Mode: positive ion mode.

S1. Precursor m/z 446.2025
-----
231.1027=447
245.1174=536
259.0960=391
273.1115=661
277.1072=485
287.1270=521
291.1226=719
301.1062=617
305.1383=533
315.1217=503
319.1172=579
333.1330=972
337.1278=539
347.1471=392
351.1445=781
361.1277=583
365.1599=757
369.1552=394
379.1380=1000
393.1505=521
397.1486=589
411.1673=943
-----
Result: Ion C20H32NO10+, likely [M+NH4]+ of C20H28O10; structure open. Estimated probability 0.89. Retention time: 369 s.

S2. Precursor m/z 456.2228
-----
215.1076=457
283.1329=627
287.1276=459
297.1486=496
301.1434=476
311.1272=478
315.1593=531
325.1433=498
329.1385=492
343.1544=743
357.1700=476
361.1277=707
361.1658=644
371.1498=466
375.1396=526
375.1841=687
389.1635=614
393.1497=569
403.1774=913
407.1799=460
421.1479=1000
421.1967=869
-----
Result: Ion C22H34NO9+, likely [M+NH4]+ of C22H30O9; structure open. Retention time: 373 s.

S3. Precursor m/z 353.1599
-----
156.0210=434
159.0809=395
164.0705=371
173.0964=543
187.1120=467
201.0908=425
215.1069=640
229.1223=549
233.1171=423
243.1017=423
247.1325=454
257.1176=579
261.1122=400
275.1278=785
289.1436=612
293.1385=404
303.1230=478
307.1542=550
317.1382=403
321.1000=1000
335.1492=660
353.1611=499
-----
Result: Mass differences fit H2O to 335.1492, CH2O2 to 307.1542, CH2O2 + H2O to 289.1436, C6H12O6 to 173.0964. Ion C18H25O7+, likely [M+H]+ of C18H24O7; structure open. Estimated probability 0.94. Retention time: 373 s.

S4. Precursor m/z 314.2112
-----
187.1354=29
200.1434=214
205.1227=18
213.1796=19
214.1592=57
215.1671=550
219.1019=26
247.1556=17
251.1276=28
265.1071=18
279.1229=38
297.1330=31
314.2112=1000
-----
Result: Ion C20H28NO2+, likely [M+H]+ of C20H27NO2; structure open. Estimated probability 0.72. Retention time: 373 s.

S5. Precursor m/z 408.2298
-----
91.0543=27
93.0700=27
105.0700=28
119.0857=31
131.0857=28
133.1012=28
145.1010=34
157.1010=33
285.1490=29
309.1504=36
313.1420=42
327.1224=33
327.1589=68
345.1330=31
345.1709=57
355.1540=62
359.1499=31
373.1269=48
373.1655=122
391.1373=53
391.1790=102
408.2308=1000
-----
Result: By mass alone: 157.1010 C12H13+, 145.1010 C11H13+, 133.1012 C10H13+, 131.0857 C10H11+, 119.0857 C9H11+, 105.0700 C8H9+, 93.0700 C7H9+, 91.0543 C7H7+. Commonly read as 91.0543 (benzyl or tropylium), though other structures fit. No confident formula. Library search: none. Retention time: 375 s.

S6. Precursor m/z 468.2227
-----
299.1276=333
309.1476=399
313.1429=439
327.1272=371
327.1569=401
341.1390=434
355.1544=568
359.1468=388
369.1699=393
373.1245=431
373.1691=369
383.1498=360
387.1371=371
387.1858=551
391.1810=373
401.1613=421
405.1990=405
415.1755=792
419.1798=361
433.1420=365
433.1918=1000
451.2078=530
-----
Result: The ion is C23H34NO9+. Retention time: 375 s.

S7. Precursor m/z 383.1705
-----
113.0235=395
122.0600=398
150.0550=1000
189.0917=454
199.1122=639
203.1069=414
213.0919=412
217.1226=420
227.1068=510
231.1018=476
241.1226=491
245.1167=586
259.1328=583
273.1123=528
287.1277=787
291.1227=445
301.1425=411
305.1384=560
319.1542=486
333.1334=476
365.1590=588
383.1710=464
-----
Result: Mass differences fit H2O to 365.1590, CH2O2 + H2O to 319.1542, C6H12O6 to 203.1069. Ion C19H27O8+, likely [M+H]+ of C19H26O8; structure open. Estimated probability 0.87. Retention time: 375 s.

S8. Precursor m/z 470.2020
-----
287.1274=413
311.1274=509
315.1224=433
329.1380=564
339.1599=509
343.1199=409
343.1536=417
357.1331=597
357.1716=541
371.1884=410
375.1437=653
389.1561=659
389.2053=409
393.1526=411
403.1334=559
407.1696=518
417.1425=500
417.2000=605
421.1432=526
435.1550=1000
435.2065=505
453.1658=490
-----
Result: The ion is C22H32NO10+. Estimated probability 0.99. Retention time: 378 s.

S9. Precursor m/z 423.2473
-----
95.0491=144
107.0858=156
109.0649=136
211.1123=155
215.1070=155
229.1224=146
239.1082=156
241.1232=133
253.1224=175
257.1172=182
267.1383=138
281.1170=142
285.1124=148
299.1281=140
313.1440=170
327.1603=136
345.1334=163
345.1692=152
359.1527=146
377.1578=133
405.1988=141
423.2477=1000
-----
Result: Ion C20H36N2NaO6+, likely [M+Na]+ of C20H36N2O6; structure open. This ion alone may not settle the call. Estimated probability 0.93. Retention time: 381 s.

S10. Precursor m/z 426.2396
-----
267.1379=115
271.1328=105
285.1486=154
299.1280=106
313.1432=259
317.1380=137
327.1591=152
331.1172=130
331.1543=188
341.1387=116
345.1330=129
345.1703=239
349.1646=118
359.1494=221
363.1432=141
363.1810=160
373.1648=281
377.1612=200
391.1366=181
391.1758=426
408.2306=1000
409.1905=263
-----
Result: No confident formula. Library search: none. Retention time: 381 s.

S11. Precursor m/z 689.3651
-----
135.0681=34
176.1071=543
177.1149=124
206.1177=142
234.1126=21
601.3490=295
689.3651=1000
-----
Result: Candidate ion formulas, none certain: C36H53N2O11+ 0.17. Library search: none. Retention time: 383 s.

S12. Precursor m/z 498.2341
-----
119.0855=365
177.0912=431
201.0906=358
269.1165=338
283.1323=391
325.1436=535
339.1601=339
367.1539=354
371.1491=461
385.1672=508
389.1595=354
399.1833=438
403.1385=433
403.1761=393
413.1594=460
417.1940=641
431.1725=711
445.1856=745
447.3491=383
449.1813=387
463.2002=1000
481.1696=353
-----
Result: Ion C24H36NO10+, likely [M+NH4]+ of C24H32O10; structure open. Estimated probability 0.87. Retention time: 386 s.

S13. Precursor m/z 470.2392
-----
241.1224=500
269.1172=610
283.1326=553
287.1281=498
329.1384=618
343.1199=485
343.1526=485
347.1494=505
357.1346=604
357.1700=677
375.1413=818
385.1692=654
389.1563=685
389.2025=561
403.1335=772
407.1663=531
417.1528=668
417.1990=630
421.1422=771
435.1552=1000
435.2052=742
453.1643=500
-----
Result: The ion is C23H36NO9+. Retention time: 387 s.

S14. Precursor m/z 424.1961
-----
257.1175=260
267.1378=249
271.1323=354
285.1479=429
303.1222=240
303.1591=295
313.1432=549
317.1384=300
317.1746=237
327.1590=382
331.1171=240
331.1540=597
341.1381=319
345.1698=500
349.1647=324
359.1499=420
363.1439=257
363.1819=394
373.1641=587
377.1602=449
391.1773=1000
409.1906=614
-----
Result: Reads as metal adduct ion. Estimated probability 0.71. Retention time: 394 s.

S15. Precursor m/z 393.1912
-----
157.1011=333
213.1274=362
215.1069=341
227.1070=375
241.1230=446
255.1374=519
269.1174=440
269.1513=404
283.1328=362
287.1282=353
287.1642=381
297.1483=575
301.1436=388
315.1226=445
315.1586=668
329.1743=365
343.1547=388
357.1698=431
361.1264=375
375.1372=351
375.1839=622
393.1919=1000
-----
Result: Mass differences fit 2 H2O to 357.1698, CH2O2 + H2O to 329.1743, C6H12O6 to 213.1274. Ion C21H29O7+, likely [M+H]+ of C21H28O7; structure open. Estimated probability 0.88. Retention time: 396 s.

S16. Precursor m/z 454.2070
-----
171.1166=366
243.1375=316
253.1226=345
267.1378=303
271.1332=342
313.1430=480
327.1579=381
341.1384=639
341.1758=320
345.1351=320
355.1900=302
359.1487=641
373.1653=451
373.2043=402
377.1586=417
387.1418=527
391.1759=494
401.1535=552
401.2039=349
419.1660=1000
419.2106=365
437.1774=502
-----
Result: The ion is C22H32NO9+. Estimated probability 1.00. Retention time: 397 s.

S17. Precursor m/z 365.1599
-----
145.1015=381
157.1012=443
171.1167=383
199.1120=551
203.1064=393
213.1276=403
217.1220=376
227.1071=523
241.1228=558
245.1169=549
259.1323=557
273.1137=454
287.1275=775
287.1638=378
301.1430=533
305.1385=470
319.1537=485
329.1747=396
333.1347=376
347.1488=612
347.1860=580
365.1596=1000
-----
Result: Mass differences fit H2O to 347.1488, CH2O2 to 319.1537, C2H4O2 to 305.1385, CH2O2 + H2O to 301.1430. Ion C19H25O7+, likely [M+H]+ of C19H24O7; structure open. Estimated probability 0.89. Retention time: 397 s.

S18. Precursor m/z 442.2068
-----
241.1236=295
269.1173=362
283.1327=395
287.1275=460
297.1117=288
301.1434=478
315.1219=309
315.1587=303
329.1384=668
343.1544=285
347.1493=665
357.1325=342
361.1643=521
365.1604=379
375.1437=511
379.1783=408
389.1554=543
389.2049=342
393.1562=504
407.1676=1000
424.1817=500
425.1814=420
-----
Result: Mass differences fit NH3 to 425.1814. The ion is C21H32NO9+. Estimated probability 1.00. Retention time: 398 s.

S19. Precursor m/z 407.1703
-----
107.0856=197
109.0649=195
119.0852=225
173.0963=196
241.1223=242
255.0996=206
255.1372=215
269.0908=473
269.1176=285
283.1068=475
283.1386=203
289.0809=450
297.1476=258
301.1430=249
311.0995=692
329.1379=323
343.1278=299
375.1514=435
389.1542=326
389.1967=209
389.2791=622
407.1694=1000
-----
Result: Ion C21H27O8+, likely [M+H]+ of C21H26O8; structure open. Retention time: 399 s.

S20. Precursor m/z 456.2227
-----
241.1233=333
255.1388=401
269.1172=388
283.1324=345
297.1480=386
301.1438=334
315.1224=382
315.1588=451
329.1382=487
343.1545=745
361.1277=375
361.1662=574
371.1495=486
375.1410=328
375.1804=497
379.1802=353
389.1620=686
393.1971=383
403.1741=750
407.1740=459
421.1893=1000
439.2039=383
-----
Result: Ion C22H34NO9+, likely [M+NH4]+ of C22H30O9; structure open. A better scan would help confirm this. Estimated probability 0.93. Retention time: 400 s.

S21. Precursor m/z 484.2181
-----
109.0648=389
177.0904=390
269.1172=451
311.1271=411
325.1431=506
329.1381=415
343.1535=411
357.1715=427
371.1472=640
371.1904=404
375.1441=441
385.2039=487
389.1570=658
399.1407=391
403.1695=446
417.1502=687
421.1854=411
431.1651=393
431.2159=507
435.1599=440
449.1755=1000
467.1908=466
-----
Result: Mass differences fit NH3 to 467.1908. The ion is C23H34NO10+. A better scan would help confirm this. Estimated probability 0.98. Retention time: 404 s.

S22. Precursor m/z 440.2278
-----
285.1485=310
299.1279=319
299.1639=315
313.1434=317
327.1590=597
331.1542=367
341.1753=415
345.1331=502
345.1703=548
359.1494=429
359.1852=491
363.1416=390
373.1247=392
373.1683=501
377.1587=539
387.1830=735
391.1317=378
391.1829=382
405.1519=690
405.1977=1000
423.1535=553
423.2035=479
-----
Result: Ion C22H34NO8+, likely [M+NH4]+ of C22H30O8; structure open. Retention time: 405 s.

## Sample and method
Source given for the study: environmental samples
MS platform: Q Exactive
Sample: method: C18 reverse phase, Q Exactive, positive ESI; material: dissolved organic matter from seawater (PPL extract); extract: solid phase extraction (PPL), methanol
Dataset: Lab ETNP 2017 and 2018
MassIVE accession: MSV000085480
